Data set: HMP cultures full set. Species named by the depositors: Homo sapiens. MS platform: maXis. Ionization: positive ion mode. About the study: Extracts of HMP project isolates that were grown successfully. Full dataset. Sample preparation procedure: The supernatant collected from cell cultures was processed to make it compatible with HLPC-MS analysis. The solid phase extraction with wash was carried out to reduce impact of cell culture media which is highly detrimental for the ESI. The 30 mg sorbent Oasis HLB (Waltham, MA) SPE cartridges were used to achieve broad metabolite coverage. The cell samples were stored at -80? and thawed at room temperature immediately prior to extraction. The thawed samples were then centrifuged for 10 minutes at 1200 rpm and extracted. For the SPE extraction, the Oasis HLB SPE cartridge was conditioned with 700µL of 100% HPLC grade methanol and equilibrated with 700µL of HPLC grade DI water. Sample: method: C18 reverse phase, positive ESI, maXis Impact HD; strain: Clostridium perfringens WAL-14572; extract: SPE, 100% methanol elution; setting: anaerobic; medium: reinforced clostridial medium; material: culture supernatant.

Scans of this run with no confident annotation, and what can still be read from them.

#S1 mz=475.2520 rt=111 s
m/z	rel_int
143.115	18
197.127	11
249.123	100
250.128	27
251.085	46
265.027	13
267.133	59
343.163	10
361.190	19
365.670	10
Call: Composition C22H36N4NaO6+; not identified further. A better scan would help confirm this. Confidence 0.92.
Annotated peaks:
197.127 C10H17N2O2+
251.085 C20H11+

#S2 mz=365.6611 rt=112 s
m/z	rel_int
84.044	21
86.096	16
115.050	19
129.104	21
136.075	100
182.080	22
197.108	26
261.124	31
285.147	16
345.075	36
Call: Low-mass fragments fit 86.096 C5H12N+. Commonly read as 86.096 (leucine or isoleucine immonium), though other structures fit.

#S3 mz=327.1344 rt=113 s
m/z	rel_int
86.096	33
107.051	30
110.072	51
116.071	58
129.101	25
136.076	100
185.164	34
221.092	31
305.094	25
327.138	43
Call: Ion formula probably C18H19N2O4+. Confidence 0.69.
Annotated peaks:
86.096 C5H12N+
116.071 C5H10NO2+
129.101 C6H13N2O+ (C12H6O3 lost)
136.076 C8H10NO+ (C10H9NO3 lost)
221.092 C11H13N2O3+ (C7H6O lost)
Candidates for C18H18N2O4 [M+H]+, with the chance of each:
O=C1NC(Cc2ccc(O)cc2)C(=O)NC1Cc1ccc(O)cc1, p=0.49
none of these, p=0.51

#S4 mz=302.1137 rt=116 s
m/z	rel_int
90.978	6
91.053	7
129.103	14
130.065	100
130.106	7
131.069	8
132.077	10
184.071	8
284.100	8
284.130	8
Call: C15H16N3O4+; most likely C15H15N3O4 as [M+H]+. No structure assigned. Confidence 0.76.
Annotated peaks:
91.053 C7H7+
130.065 C9H8N+ (C6H8N2O4 lost)
132.077 C4H10N3O2+ (C11H6O2 lost)
184.071 C7H10N3O3+ (C8H6O lost)

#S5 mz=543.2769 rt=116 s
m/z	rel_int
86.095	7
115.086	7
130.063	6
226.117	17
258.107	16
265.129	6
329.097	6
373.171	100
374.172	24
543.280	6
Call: C23H39N6O9+; most likely C23H38N6O9 as [M+H]+. No structure assigned. A better scan would help confirm this. Confidence 0.93.
Annotated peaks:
86.095 C5H12N+
115.086 C5H11N2O+
258.107 C10H16N3O5+
329.097 C13H17N2O8+
373.171 C15H25N4O7+ (C8H14N2O2 lost)
543.280 precursor
Candidates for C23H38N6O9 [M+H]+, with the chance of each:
CCC(C)C(NC(=O)CN)C(=O)N1CCCC1C(=O)NC(CCC(N)=O)C(=O)NC(CCC(=O)O)C(=O)O (in silico), p=0.11
CC(C)CC(NC(=O)CN)C(=O)N1CCCC1C(=O)NC(CCC(N)=O)C(=O)NC(CCC(=O)O)C(=O)O (in silico), p=0.09
none of these, p=0.80

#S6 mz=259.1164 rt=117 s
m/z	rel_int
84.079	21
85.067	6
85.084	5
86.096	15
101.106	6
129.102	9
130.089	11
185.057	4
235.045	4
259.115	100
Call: Low-mass fragments fit 101.106 C5H13N2+, 86.096 C5H12N+, 84.079 C5H10N+. Commonly read as 86.096 (leucine or isoleucine immonium), 84.079 (lysine or pipecolate immonium), though other structures fit.

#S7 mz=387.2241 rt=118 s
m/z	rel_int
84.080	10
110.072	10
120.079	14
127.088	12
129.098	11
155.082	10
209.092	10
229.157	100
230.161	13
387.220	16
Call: Ion formula probably C17H31N4O6+. Confidence 0.63.
Annotated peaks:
84.080 C5H10N+
110.072 C5H8N3+
155.082 C7H11N2O2+
209.092 C10H13N2O3+ (C7H18N2O3 lost)
387.220 precursor

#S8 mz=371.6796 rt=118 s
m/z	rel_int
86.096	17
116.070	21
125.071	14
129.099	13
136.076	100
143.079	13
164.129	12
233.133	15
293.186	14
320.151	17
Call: Low-mass fragments fit 136.076 C8H10NO+, 116.070 C5H10NO2+, 86.096 C5H12N+. Commonly read as 136.076 (tyrosine immonium), 86.096 (leucine or isoleucine immonium), though other structures fit.

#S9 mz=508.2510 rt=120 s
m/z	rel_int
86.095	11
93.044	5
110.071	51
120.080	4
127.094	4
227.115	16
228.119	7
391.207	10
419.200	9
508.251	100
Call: C22H34N7O7+; most likely C22H33N7O7 as [M+H]+. No structure assigned. Class: Polypeptides. Confidence 0.85.
Annotated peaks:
86.095 C5H12N+
93.044 C5H5N2+
110.071 C5H8N3+
120.080 C8H10N+
391.207 C18H27N6O4+ (C4H7NO3 lost)
419.200 C19H27N6O5+ (C3H7NO2 lost)
508.251 precursor
Candidates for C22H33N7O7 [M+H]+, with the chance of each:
CC(C)CC(NC(=O)CNC(=O)C1CCC(=O)N1)C(=O)NC(Cc1cnc[nH]1)C(=O)NC(C)C(=O)O (in silico), p=0.07
CCC(C)C(NC(=O)CNC(=O)C1CCC(=O)N1)C(=O)NC(Cc1cnc[nH]1)C(=O)NC(C)C(=O)O (in silico), p=0.05
none of these, p=0.88

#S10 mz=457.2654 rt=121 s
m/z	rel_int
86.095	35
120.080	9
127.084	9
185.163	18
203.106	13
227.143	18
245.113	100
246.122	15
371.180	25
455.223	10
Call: C21H37N4O7+; most likely C21H36N4O7 as [M+H]+. No structure assigned. A better scan would help confirm this. Confidence 0.91.
Annotated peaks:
86.095 C5H12N+
120.080 C8H10N+
185.163 C10H21N2O+
203.106 C13H15O2+
227.143 C16H19O+
245.113 C10H17N2O5+
246.122 C13H16N3O2+
371.180 C17H27N2O7+ (C4H10N2 lost)

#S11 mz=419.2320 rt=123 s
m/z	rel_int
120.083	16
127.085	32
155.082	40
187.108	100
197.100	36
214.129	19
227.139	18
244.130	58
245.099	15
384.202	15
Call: Unassigned.

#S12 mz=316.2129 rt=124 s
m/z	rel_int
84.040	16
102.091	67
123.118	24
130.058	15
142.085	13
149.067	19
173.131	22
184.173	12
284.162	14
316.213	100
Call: Composition C16H30NO5+; not identified further. A better scan would help confirm this.

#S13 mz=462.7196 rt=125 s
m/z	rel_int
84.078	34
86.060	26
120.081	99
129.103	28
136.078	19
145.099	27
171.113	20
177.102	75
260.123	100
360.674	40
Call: Low-mass fragments fit 129.103 C6H13N2O+, 120.081 C8H10N+, 86.060 C4H8NO+. Commonly read as 120.081 (phenylalanine immonium), though other structures fit.

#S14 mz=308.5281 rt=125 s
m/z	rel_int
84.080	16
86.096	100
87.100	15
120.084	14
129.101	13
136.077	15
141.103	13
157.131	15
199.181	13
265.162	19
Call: Low-mass fragments fit 86.096 C5H12N+, 84.080 C5H10N+. Commonly read as 86.096 (leucine or isoleucine immonium), 84.080 (lysine or pipecolate immonium), though other structures fit.

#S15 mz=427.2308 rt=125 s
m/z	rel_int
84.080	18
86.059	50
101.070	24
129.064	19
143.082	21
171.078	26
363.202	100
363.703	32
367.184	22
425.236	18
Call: Low-mass fragments fit 101.070 C4H9N2O+, 86.059 C4H8NO+, 84.080 C5H10N+. Commonly read as 84.080 (lysine or pipecolate immonium), though other structures fit.

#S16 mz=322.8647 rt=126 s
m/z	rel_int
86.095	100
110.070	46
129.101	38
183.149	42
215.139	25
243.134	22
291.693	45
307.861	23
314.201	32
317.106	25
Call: Low-mass fragments fit 86.095 C5H12N+. Commonly read as 86.095 (leucine or isoleucine immonium), though other structures fit.

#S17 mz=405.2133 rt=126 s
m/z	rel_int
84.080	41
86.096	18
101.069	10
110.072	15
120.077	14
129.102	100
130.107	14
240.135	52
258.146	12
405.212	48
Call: Ion formula probably C20H29N4O5+. A better scan would help confirm this. Confidence 0.78.
Annotated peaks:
84.080 C5H10N+
86.096 C5H12N+
101.069 C4H9N2O+
110.072 C5H8N3+
120.077 C3H10N3O2+
129.102 C6H13N2O+
405.212 precursor

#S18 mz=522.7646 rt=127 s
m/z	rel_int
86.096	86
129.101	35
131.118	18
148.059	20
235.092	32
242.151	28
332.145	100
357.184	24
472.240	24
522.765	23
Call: Low-mass fragments fit 86.096 C5H12N+. Commonly read as 86.096 (leucine or isoleucine immonium), though other structures fit.

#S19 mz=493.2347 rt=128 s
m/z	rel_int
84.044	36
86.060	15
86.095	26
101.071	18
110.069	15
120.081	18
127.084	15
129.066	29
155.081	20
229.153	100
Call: Low-mass fragments fit 120.081 C8H10N+, 101.071 C4H9N2O+, 86.095 C5H12N+, 86.060 C4H8NO+, 84.044 C4H6NO+. Commonly read as 120.081 (phenylalanine immonium), 86.095 (leucine or isoleucine immonium), 84.044 (glutamate or glutamine fragment), though other structures fit.

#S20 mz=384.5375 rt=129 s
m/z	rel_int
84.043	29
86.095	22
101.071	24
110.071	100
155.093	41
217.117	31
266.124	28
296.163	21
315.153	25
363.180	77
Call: Low-mass fragments fit 101.071 C4H9N2O+, 86.095 C5H12N+. Commonly read as 86.095 (leucine or isoleucine immonium), though other structures fit.

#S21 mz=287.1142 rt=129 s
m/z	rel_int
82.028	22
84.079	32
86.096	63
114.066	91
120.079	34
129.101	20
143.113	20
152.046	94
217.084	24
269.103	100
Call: C14H15N4O3+; most likely C14H14N4O3 as [M+H]+. No structure assigned. Confidence 0.72.
Annotated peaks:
82.028 C4H4NO+
114.066 C4H8N3O+ (C10H7NO2 lost)
152.046 C6H6N3O2+ (C8H9NO lost)
269.103 C14H13N4O2+ (H2O lost)

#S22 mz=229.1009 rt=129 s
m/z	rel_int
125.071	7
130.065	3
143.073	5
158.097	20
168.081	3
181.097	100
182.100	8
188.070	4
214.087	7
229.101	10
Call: [M+H]+ of C10H16N2O2S; a weak lead is cyclo(methionylpropyl), CSCCC1NC(=O)C2CCCN2C1=O or something close to it. Class: Carboxylic acids and derivatives. Confidence 0.64.
Annotated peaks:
125.071 C6H9N2O+ (C4H8OS lost)
181.097 C9H13N2O2+ (CH4S lost)
229.101 precursor
Candidates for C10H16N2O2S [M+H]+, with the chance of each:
cyclo(methionylpropyl), CSCCC1NC(=O)C2CCCN2C1=O, p=0.64
none of these, p=0.36

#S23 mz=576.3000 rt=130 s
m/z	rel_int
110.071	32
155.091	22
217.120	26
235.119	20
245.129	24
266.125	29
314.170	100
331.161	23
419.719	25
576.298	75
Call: Ion formula probably C28H42N5O8+. A better scan would help confirm this. Confidence 0.58.
Annotated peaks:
110.071 C5H8N3+
245.129 C14H17N2O2+
314.170 C14H24N3O5+
331.161 C13H23N4O6+
576.298 precursor

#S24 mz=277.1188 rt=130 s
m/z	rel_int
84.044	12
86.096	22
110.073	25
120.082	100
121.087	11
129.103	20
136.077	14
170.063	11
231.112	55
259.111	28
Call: C14H17N2O4+; most likely C14H16N2O4 as [M+H]+. No structure assigned.

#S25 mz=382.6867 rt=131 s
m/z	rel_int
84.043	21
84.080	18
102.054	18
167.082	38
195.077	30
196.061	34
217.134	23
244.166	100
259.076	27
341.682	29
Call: Low-mass fragments fit 102.054 C4H8NO2+, 84.080 C5H10N+. Commonly read as 84.080 (lysine or pipecolate immonium), though other structures fit.

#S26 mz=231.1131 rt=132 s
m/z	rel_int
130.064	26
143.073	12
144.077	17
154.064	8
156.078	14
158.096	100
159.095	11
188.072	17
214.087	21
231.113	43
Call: Likely Tetrahydroharman-3-carboxylic acid, CC1NC(C(=O)O)Cc2c1[nH]c1ccccc21 (C13H14N2O2, [M+H]+). Class: Harmala alkaloids. A better scan would help confirm this. Confidence 0.77.
Annotated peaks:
130.064 C9H8N+ indolylmethyl (quinolinium)
143.073 C10H9N+•
154.064 C11H8N+ (C2H7NO2 lost)
158.096 C11H12N+ (C2H3NO2 lost)
231.113 precursor
Candidates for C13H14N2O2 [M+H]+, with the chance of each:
Tetrahydroharman-3-carboxylic acid, CC1NC(C(=O)O)Cc2c1[nH]c1ccccc21, p=0.77
none of these, p=0.23

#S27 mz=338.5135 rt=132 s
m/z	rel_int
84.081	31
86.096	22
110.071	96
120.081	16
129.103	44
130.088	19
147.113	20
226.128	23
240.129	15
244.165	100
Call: Low-mass fragments fit 129.103 C6H13N2O+, 120.081 C8H10N+, 86.096 C5H12N+, 84.081 C5H10N+. Commonly read as 120.081 (phenylalanine immonium), 86.096 (leucine or isoleucine immonium), 84.081 (lysine or pipecolate immonium), though other structures fit.

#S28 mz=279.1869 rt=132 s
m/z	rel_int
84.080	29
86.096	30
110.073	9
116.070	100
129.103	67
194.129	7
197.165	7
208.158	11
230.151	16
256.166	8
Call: Ion formula probably C19H23N2+. A better scan would help confirm this. Some main peaks are unassigned, so the spectrum may be mixed.

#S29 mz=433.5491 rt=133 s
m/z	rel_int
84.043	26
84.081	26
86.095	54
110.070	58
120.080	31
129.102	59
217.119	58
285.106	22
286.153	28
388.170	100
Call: Low-mass fragments fit 120.080 C8H10N+, 86.095 C5H12N+, 84.081 C5H10N+. Commonly read as 120.080 (phenylalanine immonium), 86.095 (leucine or isoleucine immonium), 84.081 (lysine or pipecolate immonium), though other structures fit.

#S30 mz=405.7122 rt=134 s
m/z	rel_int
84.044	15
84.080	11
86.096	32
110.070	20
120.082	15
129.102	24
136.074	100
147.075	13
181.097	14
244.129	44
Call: Low-mass fragments fit 147.075 C5H11N2O3+, 86.096 C5H12N+, 84.080 C5H10N+, 84.044 C4H6NO+. Commonly read as 86.096 (leucine or isoleucine immonium), though other structures fit.
